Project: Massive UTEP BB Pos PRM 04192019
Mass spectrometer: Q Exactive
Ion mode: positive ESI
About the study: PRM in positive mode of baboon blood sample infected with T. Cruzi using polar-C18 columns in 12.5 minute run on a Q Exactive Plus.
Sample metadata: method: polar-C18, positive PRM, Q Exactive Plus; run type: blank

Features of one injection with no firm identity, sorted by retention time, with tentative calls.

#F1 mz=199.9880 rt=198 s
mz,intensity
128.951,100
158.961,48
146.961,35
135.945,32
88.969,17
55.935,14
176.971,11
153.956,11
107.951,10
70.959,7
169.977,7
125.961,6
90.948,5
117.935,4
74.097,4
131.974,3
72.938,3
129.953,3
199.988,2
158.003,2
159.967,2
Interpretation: Reads as inorganic or metal-containing ion. Estimated probability 0.80.

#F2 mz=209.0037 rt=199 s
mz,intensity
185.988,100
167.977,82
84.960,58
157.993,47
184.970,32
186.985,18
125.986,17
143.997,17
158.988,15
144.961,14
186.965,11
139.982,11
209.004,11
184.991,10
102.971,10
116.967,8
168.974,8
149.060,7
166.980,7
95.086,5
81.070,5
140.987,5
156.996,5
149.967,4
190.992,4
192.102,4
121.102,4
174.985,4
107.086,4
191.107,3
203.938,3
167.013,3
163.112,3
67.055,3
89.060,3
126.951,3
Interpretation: Reads as inorganic or metal-containing ion. Estimated probability 0.80.

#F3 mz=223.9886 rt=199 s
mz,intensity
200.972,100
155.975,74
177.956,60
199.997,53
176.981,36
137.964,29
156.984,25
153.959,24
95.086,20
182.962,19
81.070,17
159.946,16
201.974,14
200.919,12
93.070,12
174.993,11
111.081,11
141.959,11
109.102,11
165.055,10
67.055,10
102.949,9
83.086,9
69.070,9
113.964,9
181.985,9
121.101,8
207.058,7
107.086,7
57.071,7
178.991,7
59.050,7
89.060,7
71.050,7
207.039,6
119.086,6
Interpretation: Reads as inorganic or metal-containing ion. Estimated probability 0.80.

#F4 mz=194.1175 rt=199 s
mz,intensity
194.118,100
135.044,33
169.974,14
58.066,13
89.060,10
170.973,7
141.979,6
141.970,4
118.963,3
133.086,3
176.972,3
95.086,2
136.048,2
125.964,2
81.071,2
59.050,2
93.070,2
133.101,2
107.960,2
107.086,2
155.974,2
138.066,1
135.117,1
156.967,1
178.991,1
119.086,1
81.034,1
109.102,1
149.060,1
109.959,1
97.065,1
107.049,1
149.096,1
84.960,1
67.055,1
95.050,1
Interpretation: Likely formula C11H15NO2 ([M+H]+, ion C11H16NO2+). Estimated probability 0.82.
Peak formulas, by exact mass: 58.066: C3H8N+ | 59.050: C3H7O+ | 81.071: C6H9+ | 93.070: C7H9+ | 95.086: C7H11+ (C4H5NO2 lost) | 107.086: C8H11+ (C3H5NO2 lost) | 133.101: C10H13+ (CH3NO2 lost) | 135.044: C8H7O2+ (C3H9N lost) | 135.117: C10H15+ (CHNO2 lost) | 194.118: C11H16NO2+ precursor

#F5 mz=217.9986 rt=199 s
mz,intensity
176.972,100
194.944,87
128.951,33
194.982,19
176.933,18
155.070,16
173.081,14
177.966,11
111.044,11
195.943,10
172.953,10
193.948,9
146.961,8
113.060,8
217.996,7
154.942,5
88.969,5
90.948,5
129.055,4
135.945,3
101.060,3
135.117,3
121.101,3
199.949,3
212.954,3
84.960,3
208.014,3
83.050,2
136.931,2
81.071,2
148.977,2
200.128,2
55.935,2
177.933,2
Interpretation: Reads as inorganic or metal-containing ion. Estimated probability 0.80.

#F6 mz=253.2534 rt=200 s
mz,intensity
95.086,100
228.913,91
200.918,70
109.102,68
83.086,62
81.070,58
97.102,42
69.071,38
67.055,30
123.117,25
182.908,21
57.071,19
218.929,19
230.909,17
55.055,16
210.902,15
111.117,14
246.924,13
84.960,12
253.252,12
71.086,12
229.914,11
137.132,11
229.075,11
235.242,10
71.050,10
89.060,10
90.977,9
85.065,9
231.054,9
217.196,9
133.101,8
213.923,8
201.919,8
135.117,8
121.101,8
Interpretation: Likely formula C17H32O ([M+H]+, ion C17H33O+). Estimated probability 0.79.
Peak formulas, by exact mass: 55.055: C4H7+ | 57.071: C4H9+ | 67.055: C5H7+ | 69.071: C5H9+ | 71.050: C4H7O+ | 71.086: C5H11+ | 81.070: C6H9+ | 83.086: C6H11+ | 85.065: C5H9O+ | 95.086: C7H11+ | 97.102: C7H13+ | 109.102: C8H13+ | 111.117: C8H15+ | 121.101: C9H13+ | 123.117: C9H15+ | 135.117: C10H15+ | 137.132: C10H17+ | 235.242: C17H31+ (H2O lost) | 253.252: C17H33O+ precursor

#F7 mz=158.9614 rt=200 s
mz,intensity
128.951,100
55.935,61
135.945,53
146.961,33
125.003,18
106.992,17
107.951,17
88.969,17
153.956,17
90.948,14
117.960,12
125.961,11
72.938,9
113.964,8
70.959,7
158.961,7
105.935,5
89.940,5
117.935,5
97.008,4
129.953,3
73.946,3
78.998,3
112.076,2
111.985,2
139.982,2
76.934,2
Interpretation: Reads as inorganic or metal-containing ion. Estimated probability 0.80.

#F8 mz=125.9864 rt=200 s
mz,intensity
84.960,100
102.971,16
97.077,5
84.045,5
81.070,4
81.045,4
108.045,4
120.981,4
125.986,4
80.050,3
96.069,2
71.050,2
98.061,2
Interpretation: Reads as calcium adduct ion (CaC3H4NO2+). Estimated probability 0.65.

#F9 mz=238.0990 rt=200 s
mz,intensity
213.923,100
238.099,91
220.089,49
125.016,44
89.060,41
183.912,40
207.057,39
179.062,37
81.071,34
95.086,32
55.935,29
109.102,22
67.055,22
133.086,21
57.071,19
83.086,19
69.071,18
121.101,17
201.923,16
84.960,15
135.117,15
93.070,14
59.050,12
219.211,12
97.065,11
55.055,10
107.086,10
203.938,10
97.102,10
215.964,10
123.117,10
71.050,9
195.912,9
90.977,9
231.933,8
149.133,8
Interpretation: The ion is C13H17ClNO+. Class: Benzene and substituted derivatives. Estimated probability 1.00.
Peak formulas, by exact mass: 55.055: C4H7+ | 57.071: C4H9+ | 59.050: C3H7O+ | 67.055: C5H7+ | 69.071: C5H9+ | 71.050: C4H7O+ | 81.071: C6H9+ | 83.086: C6H11+ | 93.070: C7H9+ | 95.086: C7H11+ | 97.065: C6H9O+ | 97.102: C7H13+ | 107.086: C8H11+ | 109.102: C8H13+ | 121.101: C9H13+ | 123.117: C9H15+ | 125.016: C7H6Cl+ | 135.117: C10H15+ | 149.133: C11H17+ (C2ClNO lost) | 179.062: C11H12Cl+ (C2H5NO lost) | 207.057: C12H12ClO+ (CH5N lost) | 220.089: C13H15ClN+ (H2O lost) | 238.099: C13H17ClNO+ precursor

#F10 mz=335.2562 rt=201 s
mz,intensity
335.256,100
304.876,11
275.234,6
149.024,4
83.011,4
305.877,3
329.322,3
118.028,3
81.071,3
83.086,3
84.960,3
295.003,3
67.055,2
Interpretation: Neutral losses: C2H4O2 to 275.234. Low-mass fragments fit 83.086 C6H11+, 81.071 C6H9+, 67.055 C5H7+. No formula scored well. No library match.

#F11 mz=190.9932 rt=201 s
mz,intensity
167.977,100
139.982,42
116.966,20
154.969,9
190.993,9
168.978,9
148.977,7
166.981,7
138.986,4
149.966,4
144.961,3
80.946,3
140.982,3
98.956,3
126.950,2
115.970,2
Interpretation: Reads as inorganic or metal-containing ion. Estimated probability 0.80.

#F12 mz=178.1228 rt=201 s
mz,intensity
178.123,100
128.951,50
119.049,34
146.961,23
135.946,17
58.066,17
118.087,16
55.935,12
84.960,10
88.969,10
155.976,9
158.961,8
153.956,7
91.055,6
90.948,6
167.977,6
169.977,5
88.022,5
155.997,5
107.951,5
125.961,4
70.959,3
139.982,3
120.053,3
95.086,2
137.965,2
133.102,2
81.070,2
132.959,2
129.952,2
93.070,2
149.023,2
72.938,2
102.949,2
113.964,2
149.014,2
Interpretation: The ion is C11H16NO+. This scan alone may not settle the call.

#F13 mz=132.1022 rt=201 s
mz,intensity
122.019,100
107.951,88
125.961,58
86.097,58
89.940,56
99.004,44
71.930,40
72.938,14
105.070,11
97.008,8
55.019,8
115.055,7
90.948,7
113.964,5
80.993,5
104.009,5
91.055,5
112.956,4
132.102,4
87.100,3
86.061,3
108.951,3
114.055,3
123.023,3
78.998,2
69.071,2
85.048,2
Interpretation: The ion is C6H14NO2+. Much of the strong signal is not assigned to this ion.

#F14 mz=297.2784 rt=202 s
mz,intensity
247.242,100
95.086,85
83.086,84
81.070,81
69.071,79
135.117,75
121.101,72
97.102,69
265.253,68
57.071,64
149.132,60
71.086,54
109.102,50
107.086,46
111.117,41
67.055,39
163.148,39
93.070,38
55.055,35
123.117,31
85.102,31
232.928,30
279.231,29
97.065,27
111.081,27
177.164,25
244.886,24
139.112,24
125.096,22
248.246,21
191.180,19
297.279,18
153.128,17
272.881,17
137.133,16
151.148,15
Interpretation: Tentatively the lipid FA 18:1 methyl ester (C19H36O2, [M+H]+). Estimated probability 0.64.
Peak formulas, by exact mass: 55.055: C4H7+ | 57.071: C4H9+ | 67.055: C5H7+ | 69.071: C5H9+ | 71.086: C5H11+ | 81.070: C6H9+ | 83.086: C6H11+ | 85.102: C6H13+ | 93.070: C7H9+ | 95.086: C7H11+ | 97.065: C6H9O+ | 97.102: C7H13+ | 107.086: C8H11+ | 109.102: C8H13+ | 111.081: C7H11O+ | 111.117: C8H15+ | 121.101: C9H13+ | 123.117: C9H15+ | 125.096: C8H13O+ | 135.117: C10H15+ | 137.133: C10H17+ | 139.112: C9H15O+ | 149.132: C11H17+ | 151.148: C11H19+ | 153.128: C10H17O+ | 163.148: C12H19+ | 247.242: C18H31+ (CH6O2 lost) | 265.253: C18H33O+ (CH4O lost) | 297.279: C19H37O2+ precursor

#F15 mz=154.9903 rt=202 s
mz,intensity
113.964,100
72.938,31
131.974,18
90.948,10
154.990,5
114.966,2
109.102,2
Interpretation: Reads as inorganic or metal-containing ion. Estimated probability 0.80.

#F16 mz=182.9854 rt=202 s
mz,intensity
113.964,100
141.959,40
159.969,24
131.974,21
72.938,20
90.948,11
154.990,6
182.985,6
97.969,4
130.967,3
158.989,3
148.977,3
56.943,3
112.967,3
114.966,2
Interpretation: Reads as inorganic or metal-containing ion. Estimated probability 0.80.
